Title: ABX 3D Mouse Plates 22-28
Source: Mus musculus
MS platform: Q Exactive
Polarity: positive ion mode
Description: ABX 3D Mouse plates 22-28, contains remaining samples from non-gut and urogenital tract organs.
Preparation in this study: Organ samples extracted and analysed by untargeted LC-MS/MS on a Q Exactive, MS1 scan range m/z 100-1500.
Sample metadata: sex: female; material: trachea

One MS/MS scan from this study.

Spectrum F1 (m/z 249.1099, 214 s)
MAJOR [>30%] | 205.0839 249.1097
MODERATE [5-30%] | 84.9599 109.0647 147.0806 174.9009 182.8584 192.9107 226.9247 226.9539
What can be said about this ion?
Ion formula C12H18NaO4+; adduct and structure open. This ion alone may not settle the call.
